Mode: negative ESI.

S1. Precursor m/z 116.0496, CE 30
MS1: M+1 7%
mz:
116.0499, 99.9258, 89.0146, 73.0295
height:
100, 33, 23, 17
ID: The ion is C8H6N-. May be an in-source fragment. Retention time: 289 s.

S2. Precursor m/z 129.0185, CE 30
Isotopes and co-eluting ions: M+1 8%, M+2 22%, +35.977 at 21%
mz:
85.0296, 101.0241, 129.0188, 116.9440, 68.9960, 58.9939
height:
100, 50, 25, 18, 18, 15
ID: Tentative composition C5H5O4-. (p = 0.80). Retention time: 290 s.
Fragment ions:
129.0188 = C5H5O4- (precursor)
101.0241 = C4H5O3-
85.0296 = C4H5O2-

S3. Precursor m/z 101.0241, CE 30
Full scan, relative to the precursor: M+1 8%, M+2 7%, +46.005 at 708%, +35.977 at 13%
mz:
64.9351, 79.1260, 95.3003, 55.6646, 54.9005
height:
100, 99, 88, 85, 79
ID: Tentative composition C4H5O3-. This ion alone may not settle the call. Some main peaks are unassigned, so the spectrum may be mixed. Retention time: 290 s.

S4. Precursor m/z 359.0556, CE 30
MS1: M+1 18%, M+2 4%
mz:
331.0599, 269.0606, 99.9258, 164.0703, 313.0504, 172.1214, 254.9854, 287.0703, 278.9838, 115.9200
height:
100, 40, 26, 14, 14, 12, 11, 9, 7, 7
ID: Precursor loses CO to 331.0599, CH2O2 to 313.0504. Formula candidates: C13H15N2O8S- (score 0.84, explains 72%); C15H17Cl2N2O4- (score 0.12, explains 79%). Assuming C13H15N2O8S-: peaks explained: 331.0599 C12H15N2O7S-, 313.0504 C12H13N2O6S-, 287.0703 C11H15N2O5S-, 269.0606 C11H13N2O4S-, 164.0703 C9H10NO2-. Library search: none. Retention time: 291 s.

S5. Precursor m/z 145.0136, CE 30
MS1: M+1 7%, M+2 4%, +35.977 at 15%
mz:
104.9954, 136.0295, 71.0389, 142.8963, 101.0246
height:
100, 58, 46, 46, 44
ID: Tentative composition C5H5O5-. Some main peaks are unassigned, so the spectrum may be mixed. Retention time: 292 s.

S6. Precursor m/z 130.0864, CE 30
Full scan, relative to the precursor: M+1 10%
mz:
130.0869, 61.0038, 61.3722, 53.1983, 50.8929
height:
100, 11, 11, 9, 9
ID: The ion is C6H12NO2-. A better scan would help confirm this. Retention time: 292 s.

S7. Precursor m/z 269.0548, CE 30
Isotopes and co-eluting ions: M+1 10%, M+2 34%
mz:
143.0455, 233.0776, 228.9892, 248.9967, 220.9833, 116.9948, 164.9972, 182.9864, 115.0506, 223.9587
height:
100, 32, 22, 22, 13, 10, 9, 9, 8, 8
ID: Precursor loses HCl to 233.0776. Formula candidates: C8H14ClN2O6- (score 0.20, explains 66%). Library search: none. Retention time: 292 s.

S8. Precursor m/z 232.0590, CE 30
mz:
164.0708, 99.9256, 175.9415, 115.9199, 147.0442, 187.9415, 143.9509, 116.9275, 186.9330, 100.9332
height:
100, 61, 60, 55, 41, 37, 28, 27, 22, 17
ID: The ion is C10H11NNaO4-. This ion alone may not settle the call. Some main peaks are unassigned, so the spectrum may be mixed. The spectrum may be mixed. Retention time: 293 s.

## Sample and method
Acquired on: Thermo Q Exactive HF hybrid Orbitrap
Run type: pooled QC
This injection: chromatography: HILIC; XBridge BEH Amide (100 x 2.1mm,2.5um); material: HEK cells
Dataset: Photoaffinity ligand of Cystic Fibrosis corrector VX-445 identifies SCCPDH as an off-target
Accession: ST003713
